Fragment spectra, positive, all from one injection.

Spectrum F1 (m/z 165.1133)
> '83.061' '6919' <C4H7N2+ loss of C4H6N2>
> '84.946' '569'
> '102.869' '540'
> '107.060' '536' <C6H7N2+ loss of C2H6N2>
> '115.964' '10000'
> '116.972' '2527'
> '124.087' '6782' <C6H10N3+ loss of C2H3N>
> '125.082' '2350' <C5H9N4+ loss of C3H4>
> '133.975' '1111'
> '148.087' '5903' <C8H10N3+ loss of NH3>
> '149.072' '586'
> '165.114' '8975' <C8H13N4+ precursor>
Call: Best ion formula, uncertain: C8H13N4+. (p = 0.88). RT 10.3 min.

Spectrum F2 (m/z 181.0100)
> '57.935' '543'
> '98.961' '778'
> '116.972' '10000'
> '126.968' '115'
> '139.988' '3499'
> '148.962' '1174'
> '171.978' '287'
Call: Likely inorganic or metal-containing ion. (p = 0.80). RT 10.3 min.

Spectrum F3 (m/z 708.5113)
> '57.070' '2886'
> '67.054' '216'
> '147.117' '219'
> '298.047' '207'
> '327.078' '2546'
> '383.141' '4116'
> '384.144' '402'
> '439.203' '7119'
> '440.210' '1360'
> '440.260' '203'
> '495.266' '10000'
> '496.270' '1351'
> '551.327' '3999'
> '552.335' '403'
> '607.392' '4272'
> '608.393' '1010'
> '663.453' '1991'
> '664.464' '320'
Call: Neutral losses: C2H7N to 663.453. Fragments with one fitting formula: 57.070 C4H9+. Ranked ion formulas (unconfirmed): C44H71NO4P+, score 0.09. RT 10.4 min.

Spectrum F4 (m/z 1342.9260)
> '57.070' '2404' <C4H9+>
> '120.126' '430'
> '150.945' '489'
> '207.969' '528'
> '383.141' '4011' <C22H24O4P+>
> '384.000' '473'
> '439.204' '5352' <C26H32O4P+>
> '452.157' '493'
> '495.266' '10000'
> '496.269' '775'
> '551.326' '4233'
> '607.388' '3391'
> '663.454' '3123'
> '861.512' '612'
Call: Likely Tris(2,4-di-tert-butylphenyl)phosphate, CC(C)(C)c1ccc(OP(=O)(Oc2ccc(C(C)(C)C)cc2C(C)(C)C)Oc2ccc(C(C)(C)C)cc2C(C)(C)C)c(C(C)(C)C)c1 (C42H63O4P, [2M+NH4]+). This ion alone may not settle the call. (p = 0.77). RT 10.4 min.

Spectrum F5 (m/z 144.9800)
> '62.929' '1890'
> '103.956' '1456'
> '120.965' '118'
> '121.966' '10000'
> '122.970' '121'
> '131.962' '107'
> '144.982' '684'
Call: Likely inorganic or metal-containing ion. This scan alone may not settle the call. (p = 0.78). RT 10.5 min.

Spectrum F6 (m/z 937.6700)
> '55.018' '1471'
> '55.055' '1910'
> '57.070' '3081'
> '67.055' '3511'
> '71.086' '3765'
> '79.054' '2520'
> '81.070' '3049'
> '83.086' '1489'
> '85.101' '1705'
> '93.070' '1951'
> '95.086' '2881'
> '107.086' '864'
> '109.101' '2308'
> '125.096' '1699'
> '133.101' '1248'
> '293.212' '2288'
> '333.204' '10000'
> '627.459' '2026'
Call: Fragments with one fitting formula: 133.101 C10H13+, 125.096 C8H13O+, 109.101 C8H13+, 107.086 C8H11+, 95.086 C7H11+, 93.070 C7H9+, 85.101 C6H13+, 83.086 C6H11+, 81.070 C6H9+, 79.054 C6H7+, 71.086 C5H11+, 67.055 C5H7+, 57.070 C4H9+, 55.055 C4H7+, 55.018 C3H3O+. RT 10.6 min.

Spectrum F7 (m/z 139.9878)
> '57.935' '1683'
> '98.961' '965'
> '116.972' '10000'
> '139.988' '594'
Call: Likely inorganic or metal-containing ion. (p = 0.80). RT 10.7 min.

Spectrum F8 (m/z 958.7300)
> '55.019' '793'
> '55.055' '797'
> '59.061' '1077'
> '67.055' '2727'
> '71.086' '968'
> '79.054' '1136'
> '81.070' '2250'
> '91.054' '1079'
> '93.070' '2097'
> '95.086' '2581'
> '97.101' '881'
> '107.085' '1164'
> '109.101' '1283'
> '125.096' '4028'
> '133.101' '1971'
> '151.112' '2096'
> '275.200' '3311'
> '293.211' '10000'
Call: Fragments with one fitting formula: 151.112 C10H15O+, 133.101 C10H13+, 125.096 C8H13O+, 109.101 C8H13+, 107.085 C8H11+, 97.101 C7H13+, 95.086 C7H11+, 93.070 C7H9+, 91.054 C7H7+, 81.070 C6H9+, 79.054 C6H7+, 71.086 C5H11+, 67.055 C5H7+, 59.061 C2H7N2+, 55.055 C4H7+. RT 10.8 min.

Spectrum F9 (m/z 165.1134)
> '58.917' '442'
> '59.061' '623' <C2H7N2+>
> '75.987' '574'
> '83.061' '7676' <C4H7N2+ loss of C4H6N2>
> '107.060' '681' <C6H7N2+ loss of C2H6N2>
> '115.964' '9058'
> '116.972' '2859'
> '124.087' '6143' <C6H10N3+ loss of C2H3N>
> '125.082' '2181' <C5H9N4+ loss of C3H4>
> '125.994' '645'
> '133.975' '1089'
> '148.087' '7144' <C8H10N3+ loss of NH3>
> '154.014' '684'
> '165.114' '10000' <C8H13N4+ precursor>
Call: Best ion formula, uncertain: C8H13N4+. (p = 0.88). RT 10.8 min.

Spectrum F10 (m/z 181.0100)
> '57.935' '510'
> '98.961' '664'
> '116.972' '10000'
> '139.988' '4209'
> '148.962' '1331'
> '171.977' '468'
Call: Likely inorganic or metal-containing ion. (p = 0.80). RT 10.8 min.

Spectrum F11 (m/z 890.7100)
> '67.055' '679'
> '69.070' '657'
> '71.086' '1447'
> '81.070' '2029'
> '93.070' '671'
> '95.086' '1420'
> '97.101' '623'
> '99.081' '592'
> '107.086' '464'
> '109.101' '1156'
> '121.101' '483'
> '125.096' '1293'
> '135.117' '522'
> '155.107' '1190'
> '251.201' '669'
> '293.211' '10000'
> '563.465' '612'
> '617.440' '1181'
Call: Fragments with one fitting formula: 155.107 C9H15O2+, 135.117 C10H15+, 125.096 C8H13O+, 109.101 C8H13+, 99.081 C6H11O+, 97.101 C7H13+, 95.086 C7H11+, 93.070 C7H9+, 81.070 C6H9+, 71.086 C5H11+, 69.070 C5H9+, 67.055 C5H7+. RT 10.9 min.

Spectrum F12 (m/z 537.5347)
> '138.142' '334'
> '224.245' '485'
> '281.294' '1719' <C18H37N2+>
> '282.279' '10000' <C18H36NO+>
> '283.283' '520'
> '299.305' '2157' <C18H39N2O+>
> '302.304' '398'
Call: [M+H]+ of C34H68N2O2; a weak lead is N-[2-(hexadecanoylamino)ethyl]hexadecanamide, CCCCCCCCCCCCCCCC(=O)NCCNC(=O)CCCCCCCCCCCCCCC or something close to it. Class: Fatty Acyls. (p = 0.68). RT 10.9 min.
Ranked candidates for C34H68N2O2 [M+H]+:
  N-[2-(hexadecanoylamino)ethyl]hexadecanamide, CCCCCCCCCCCCCCCC(=O)NCCNC(=O)CCCCCCCCCCCCCCC (0.68)
  none of these (0.32)

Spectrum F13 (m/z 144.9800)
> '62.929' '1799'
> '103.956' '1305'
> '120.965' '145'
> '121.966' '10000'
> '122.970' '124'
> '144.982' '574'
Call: Likely inorganic or metal-containing ion. This scan alone may not settle the call. (p = 0.78). RT 11.0 min.

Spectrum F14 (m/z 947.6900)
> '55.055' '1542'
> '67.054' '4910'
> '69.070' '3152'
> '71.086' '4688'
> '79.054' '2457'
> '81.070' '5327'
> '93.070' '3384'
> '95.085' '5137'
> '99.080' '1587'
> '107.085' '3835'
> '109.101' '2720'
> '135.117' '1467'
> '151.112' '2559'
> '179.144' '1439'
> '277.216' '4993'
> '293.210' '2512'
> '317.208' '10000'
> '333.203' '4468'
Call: Fragments with one fitting formula: 151.112 C10H15O+, 135.117 C10H15+, 109.101 C8H13+, 107.085 C8H11+, 99.080 C6H11O+, 95.085 C7H11+, 93.070 C7H9+, 81.070 C6H9+, 79.054 C6H7+, 71.086 C5H11+, 69.070 C5H9+, 67.054 C5H7+, 55.055 C4H7+. RT 11.1 min.

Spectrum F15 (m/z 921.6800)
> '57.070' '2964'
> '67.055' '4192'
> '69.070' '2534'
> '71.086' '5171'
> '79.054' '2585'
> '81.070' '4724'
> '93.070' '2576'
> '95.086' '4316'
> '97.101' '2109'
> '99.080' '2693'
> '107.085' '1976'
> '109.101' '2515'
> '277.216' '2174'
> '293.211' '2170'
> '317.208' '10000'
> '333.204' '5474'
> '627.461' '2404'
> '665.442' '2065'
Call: Fragments with one fitting formula: 109.101 C8H13+, 107.085 C8H11+, 99.080 C6H11O+, 97.101 C7H13+, 95.086 C7H11+, 93.070 C7H9+, 81.070 C6H9+, 79.054 C6H7+, 71.086 C5H11+, 69.070 C5H9+, 67.055 C5H7+, 57.070 C4H9+. RT 11.1 min.

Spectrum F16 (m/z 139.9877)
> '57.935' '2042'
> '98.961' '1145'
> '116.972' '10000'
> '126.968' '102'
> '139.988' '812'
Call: Likely inorganic or metal-containing ion. (p = 0.80). RT 11.2 min.

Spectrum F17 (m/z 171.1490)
> '52.917' '509'
> '53.893' '464'
> '69.041' '536'
> '72.045' '5933' <C3H6NO+ loss of C6H13N>
> '83.086' '787' <C6H11+ loss of C3H8N2O>
> '89.071' '10000' <C3H9N2O+ loss of C6H10>
> '116.972' '786'
> '171.149' '9512' <C9H19N2O+ precursor>
Call: Ion C9H19N2O+, likely [M+H]+ of C9H18N2O; structure open. (p = 0.89). RT 11.2 min.
Ranked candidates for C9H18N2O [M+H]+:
  3-Cyclohexyl-1,1-dimethylurea, CN(C)C(=O)NC1CCCCC1 (0.19)
  none of these (0.81)

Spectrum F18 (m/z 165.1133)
> '50.081' '551'
> '59.061' '632' <C2H7N2+>
> '83.060' '8125' <C4H7N2+ loss of C4H6N2>
> '107.061' '3235' <C6H7N2+ loss of C2H6N2>
> '115.964' '10000'
> '116.972' '900'
> '123.092' '1121' <C7H11N2+ loss of CH2N2>
> '124.087' '5796' <C6H10N3+ loss of C2H3N>
> '125.082' '2595' <C5H9N4+ loss of C3H4>
> '133.975' '1326'
> '148.087' '7134' <C8H10N3+ loss of NH3>
> '165.114' '9336' <C8H13N4+ precursor>
Call: Best ion formula, uncertain: C8H13N4+. (p = 0.88). RT 11.3 min.

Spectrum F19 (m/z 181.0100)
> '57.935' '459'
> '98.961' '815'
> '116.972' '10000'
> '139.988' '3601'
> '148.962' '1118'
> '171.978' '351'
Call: Likely inorganic or metal-containing ion. (p = 0.80). RT 11.4 min.

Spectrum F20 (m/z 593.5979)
> '68.038' '376'
> '160.982' '365'
> '218.139' '379'
> '225.109' '430'
> '309.326' '2373' <C20H41N2+>
> '310.310' '10000' <C20H40NO+>
> '311.314' '827'
> '327.337' '2284' <C20H43N2O+>
> '354.172' '493'
Call: [M+H]+ of C38H76N2O2; probably CCCCCCCCCCCCCCCCCC(=O)NCCNC(=O)CCCCCCCCCCCCCCCCC or a near isomer. Class: Fatty Acyls. (p = 0.75). RT 11.4 min.
Ranked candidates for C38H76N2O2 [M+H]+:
  CCCCCCCCCCCCCCCCCC(=O)NCCNC(=O)CCCCCCCCCCCCCCCCC (0.75)
  none of these (0.25)

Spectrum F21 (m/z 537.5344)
> '86.044' '149'
> '105.031' '164'
> '249.867' '176'
> '257.807' '151'
> '281.294' '2480' <C18H37N2+>
> '282.247' '342'
> '282.279' '10000' <C18H36NO+>
> '283.281' '289'
> '299.305' '1837' <C18H39N2O+>
> '537.533' '264' <C34H69N2O2+ precursor>
Call: [M+H]+ of C34H68N2O2; probably N-[2-(hexadecanoylamino)ethyl]hexadecanamide, CCCCCCCCCCCCCCCC(=O)NCCNC(=O)CCCCCCCCCCCCCCC or a near isomer. Class: Fatty Acyls. (p = 0.72). RT 11.4 min.
Ranked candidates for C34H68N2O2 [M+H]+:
  N-[2-(hexadecanoylamino)ethyl]hexadecanamide, CCCCCCCCCCCCCCCC(=O)NCCNC(=O)CCCCCCCCCCCCCCC (0.72)
  2-hexyl-N-[2-(2-hexyldecanoylamino)ethyl]decanamide, CCCCCCCCC(CCCCCC)C(=O)NCCNC(=O)C(CCCCCC)CCCCCCCC (0.04)
  none of these (0.24)

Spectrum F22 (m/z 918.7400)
> '55.055' '1042' <C4H7+>
> '57.070' '1506' <C4H9+>
> '67.055' '1725' <C5H7+>
> '69.070' '1770' <C5H9+>
> '71.086' '2590' <C5H11+>
> '79.054' '916' <C6H7+>
> '81.070' '3257' <C6H9+>
> '83.086' '1403' <C6H11+>
> '93.070' '1289' <C7H9+>
> '95.086' '2610' <C7H11+>
> '97.102' '1053' <C7H13+>
> '99.080' '1045' <C6H11O+>
> '107.086' '1080' <C8H11+>
> '109.101' '1251' <C8H13+>
> '121.101' '1454' <C9H13+>
> '135.117' '1442' <C10H15+>
> '183.138' '1211' <C11H19O2+>
> '293.211' '10000' <C18H29O3+>
Call: Best ion formula, uncertain: C55H100NO9+. RT 11.5 min.

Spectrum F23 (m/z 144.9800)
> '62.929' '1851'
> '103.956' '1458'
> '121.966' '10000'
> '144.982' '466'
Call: Likely inorganic or metal-containing ion. This scan alone may not settle the call. (p = 0.78). RT 11.6 min.

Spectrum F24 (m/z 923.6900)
> '57.070' '4453' <C4H9+>
> '67.055' '6504' <C5H7+>
> '69.070' '5225' <C5H9+>
> '71.086' '5894' <C5H11+>
> '79.054' '2722' <C6H7+>
> '81.070' '7231' <C6H9+>
> '83.086' '3806' <C6H11+>
> '85.101' '2561' <C6H13+>
> '93.070' '2690' <C7H9+>
> '95.085' '7305' <C7H11+>
> '97.101' '3816' <C7H13+>
> '107.085' '3364' <C8H11+>
> '109.101' '4780' <C8H13+>
> '121.101' '2983' <C9H13+>
> '293.211' '3074' <C18H29O3+>
> '319.224' '10000' <C18H32NaO3+>
> '333.204' '6060' <C18H30NaO4+>
> '613.480' '4041' <C37H66NaO5+>
Call: Best ion formula, uncertain: C55H96NaO9+. RT 11.6 min.

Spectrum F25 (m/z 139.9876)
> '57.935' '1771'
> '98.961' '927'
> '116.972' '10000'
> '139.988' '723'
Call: Likely inorganic or metal-containing ion. (p = 0.80). RT 11.7 min.

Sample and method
Source: Mus musculus
Instrument: Q Exactive
Preparation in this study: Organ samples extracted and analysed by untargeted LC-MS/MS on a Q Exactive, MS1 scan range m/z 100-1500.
Material: thymus
Sex: female
Dataset: ABX 3D Mouse Plates 22-28
Repository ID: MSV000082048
